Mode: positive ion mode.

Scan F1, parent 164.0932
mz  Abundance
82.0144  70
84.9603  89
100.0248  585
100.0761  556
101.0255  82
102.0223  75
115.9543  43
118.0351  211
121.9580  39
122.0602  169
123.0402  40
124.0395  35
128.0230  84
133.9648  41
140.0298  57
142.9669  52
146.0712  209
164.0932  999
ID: Tentative composition C7H10N5+. This spectrum alone may not be enough to confirm it. Some main peaks are unassigned, so the spectrum may be mixed. RT 1.0 min.

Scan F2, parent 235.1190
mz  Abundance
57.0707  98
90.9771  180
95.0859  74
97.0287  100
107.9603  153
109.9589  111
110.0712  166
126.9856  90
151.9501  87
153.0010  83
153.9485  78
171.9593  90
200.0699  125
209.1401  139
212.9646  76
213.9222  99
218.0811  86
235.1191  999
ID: Tentative composition C11H15N4O2+. This spectrum alone may not be enough to confirm it. RT 1.0 min.

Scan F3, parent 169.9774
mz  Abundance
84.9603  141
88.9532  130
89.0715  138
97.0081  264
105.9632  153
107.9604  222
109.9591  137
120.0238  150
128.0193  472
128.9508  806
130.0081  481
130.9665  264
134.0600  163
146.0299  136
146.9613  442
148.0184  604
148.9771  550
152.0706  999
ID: Likely iron adduct ion: FeC4H6N2O2+. Confidence 0.97. RT 1.0 min.

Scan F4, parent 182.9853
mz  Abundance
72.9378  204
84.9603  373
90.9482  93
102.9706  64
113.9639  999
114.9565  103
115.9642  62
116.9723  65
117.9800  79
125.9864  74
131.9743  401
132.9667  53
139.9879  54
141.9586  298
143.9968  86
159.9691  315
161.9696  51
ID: Likely inorganic or metal-containing ion. Confidence 0.80. RT 1.0 min.

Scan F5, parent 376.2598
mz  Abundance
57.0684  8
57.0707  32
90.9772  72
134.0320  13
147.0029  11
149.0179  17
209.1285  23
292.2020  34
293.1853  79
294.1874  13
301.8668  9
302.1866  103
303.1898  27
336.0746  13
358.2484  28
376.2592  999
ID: Tentatively CC(C)(C)C(=O)Nc1cc(NC(=O)C(C)(C)C)cc(NC(=O)C(C)(C)C)c1 or a related isomer (C21H33N3O3, [M+H]+). RT 1.0 min.

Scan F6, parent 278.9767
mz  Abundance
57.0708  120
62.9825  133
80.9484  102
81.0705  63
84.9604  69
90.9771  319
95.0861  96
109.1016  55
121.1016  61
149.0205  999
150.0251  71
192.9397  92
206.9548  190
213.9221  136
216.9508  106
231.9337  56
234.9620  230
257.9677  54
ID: Likely inorganic or metal-containing ion. Confidence 0.80. RT 1.0 min.

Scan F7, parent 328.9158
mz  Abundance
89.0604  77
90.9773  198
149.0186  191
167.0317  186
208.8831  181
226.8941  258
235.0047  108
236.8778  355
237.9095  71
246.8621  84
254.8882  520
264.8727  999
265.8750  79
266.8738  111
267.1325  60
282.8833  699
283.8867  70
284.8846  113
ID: Likely inorganic or metal-containing ion. Confidence 0.80. RT 1.0 min.

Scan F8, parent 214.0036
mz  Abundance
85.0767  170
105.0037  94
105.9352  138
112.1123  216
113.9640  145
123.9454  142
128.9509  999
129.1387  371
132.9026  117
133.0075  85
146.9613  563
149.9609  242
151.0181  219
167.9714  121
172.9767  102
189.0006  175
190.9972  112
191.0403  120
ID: Likely iron adduct ion: FeC6H10N2O3+. Confidence 0.85. RT 1.1 min.

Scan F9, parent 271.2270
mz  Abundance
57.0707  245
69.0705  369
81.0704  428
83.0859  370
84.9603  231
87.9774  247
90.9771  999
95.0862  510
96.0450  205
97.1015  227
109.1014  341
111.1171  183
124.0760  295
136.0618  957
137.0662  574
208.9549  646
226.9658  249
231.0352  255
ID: Tentative composition C16H31O3+. Some main peaks are unassigned, so the spectrum may be mixed. RT 1.1 min.

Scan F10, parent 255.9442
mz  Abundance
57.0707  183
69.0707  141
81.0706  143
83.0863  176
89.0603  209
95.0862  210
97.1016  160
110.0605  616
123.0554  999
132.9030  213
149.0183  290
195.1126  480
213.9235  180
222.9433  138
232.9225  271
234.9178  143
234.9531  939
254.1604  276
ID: Unknown. RT 1.1 min.

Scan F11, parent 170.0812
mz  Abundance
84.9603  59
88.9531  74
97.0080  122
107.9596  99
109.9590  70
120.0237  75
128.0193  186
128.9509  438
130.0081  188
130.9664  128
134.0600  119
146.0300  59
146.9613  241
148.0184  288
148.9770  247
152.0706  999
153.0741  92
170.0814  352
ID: Likely formula C8H11NO3 ([M+H]+, ion C8H12NO3+). Some main peaks are unassigned, so the spectrum may be mixed. RT 1.2 min.

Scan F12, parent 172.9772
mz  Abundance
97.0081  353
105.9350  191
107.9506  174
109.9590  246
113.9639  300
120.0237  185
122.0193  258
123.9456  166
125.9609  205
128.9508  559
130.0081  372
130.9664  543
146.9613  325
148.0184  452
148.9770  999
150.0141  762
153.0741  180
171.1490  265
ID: Losses from the precursor: C2H2O to 130.9664. RT 1.2 min.

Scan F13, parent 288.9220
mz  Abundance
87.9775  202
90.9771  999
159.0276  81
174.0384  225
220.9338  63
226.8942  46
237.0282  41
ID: Likely inorganic or metal-containing ion. Confidence 0.65. RT 1.2 min.

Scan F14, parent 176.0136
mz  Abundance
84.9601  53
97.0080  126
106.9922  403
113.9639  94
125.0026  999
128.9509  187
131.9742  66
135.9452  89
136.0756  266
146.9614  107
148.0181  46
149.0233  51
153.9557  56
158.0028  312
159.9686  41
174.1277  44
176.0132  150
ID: Losses from the precursor: H2O to 158.0028. RT 1.2 min.

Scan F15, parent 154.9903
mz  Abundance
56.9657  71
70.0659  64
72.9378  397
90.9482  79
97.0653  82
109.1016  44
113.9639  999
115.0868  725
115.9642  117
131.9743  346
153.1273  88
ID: Unknown. RT 1.2 min.

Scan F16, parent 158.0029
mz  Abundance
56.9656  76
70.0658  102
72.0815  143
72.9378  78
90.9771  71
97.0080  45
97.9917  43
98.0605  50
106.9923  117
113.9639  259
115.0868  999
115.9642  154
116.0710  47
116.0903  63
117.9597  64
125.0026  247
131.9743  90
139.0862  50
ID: No annotation. RT 1.2 min.

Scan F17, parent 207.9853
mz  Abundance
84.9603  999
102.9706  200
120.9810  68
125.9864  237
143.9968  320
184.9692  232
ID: Likely inorganic or metal-containing ion. Confidence 0.80. RT 1.2 min.

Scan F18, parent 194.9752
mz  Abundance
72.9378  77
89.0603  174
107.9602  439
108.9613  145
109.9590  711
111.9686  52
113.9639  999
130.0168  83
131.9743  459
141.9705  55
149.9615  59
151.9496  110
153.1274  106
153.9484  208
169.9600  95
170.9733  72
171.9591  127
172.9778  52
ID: Likely inorganic or metal-containing ion. Confidence 0.80. RT 1.2 min.

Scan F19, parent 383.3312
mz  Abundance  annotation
81.0705  156  C6H9+
90.9769  96
95.0856  26  C7H11+
107.0496  41  C7H7O+
107.0860  16  C8H11+
109.1014  28  C8H13+
111.1174  15  C8H15+
133.1007  16  C10H13+
135.1163  24  C10H15+
140.0683  41
157.1010  33  C12H13+
219.2099  15
251.1196  15
259.1419  27
268.9257  26
335.8669  16
365.3201  27  C27H41+ (H2O lost)
383.3305  999  C27H43O+ (precursor)
ID: Likely formula C27H42O ([M+H]+, ion C27H43O+). Confidence 0.71. RT 1.3 min.
Possible structures (probability): 14% CC(C)CCCC(C)C1CCC2C3C(C=O)=C4C=CCCC4(C)C3CCC12C as [M+H]+ | 9% 3,5-cholestadien-7-one, CC(C)CCCC(C)C1CCC2C3C(=O)C=C4C=CCCC4(C)C3CCC12C as [M+H]+ | 7% CC(C)CCCC(C)C1CCC2C3C=CC4CC(=O)C=CC4(C)C3CCC12C as [M+H]+ | 4% 7-Oxocholesterol, CC(C)CCCC(C)C1CCC2C3C(=O)C=C4CC(O)CCC4(C)C3CCC12C as [M+H-H2O]+ | 66% not listed

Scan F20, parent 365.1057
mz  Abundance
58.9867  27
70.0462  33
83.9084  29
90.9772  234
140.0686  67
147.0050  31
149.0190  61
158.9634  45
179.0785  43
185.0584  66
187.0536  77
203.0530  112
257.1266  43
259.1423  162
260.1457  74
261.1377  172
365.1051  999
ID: Tentative composition C12H22NaO11+. This scan alone may not settle the call. RT 1.3 min.

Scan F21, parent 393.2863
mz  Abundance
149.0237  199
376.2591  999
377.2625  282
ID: Tentative composition C21H37N4O3+. RT 1.3 min.

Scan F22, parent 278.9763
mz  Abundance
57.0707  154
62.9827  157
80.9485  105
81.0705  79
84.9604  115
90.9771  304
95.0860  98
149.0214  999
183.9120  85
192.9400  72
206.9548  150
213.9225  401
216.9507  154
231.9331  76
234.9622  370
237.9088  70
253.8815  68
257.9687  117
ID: Likely inorganic or metal-containing ion. Confidence 0.80. RT 1.3 min.

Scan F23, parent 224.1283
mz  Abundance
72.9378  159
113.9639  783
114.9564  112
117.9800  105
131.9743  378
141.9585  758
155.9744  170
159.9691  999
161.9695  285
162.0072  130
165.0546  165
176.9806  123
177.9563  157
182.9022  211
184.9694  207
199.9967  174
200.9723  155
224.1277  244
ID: Tentative composition C12H18NO3+. This spectrum alone may not be enough to confirm it. Some main peaks are unassigned, so the spectrum may be mixed. RT 1.3 min.

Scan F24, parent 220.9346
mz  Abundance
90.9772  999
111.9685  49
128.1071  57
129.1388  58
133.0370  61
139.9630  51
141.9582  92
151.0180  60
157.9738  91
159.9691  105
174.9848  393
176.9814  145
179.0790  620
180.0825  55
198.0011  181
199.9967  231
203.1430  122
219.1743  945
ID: No annotation. RT 1.3 min.

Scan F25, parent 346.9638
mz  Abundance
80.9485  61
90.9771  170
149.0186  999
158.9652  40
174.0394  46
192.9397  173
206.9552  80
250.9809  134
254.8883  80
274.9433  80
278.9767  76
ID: Likely inorganic or metal-containing ion. Confidence 0.80. RT 1.3 min.

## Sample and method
Sample origin: Streptomyces nojiriensis
Mass spectrometer: Q Exactive HF
Study design: Test upload of LC-MS data from Streptomyces nojiriensis, strain JCM3382, with three runs that appear to be replicates.
Strain: JCM3382
Project: Test upload 20210730 test Data set
Tags: none
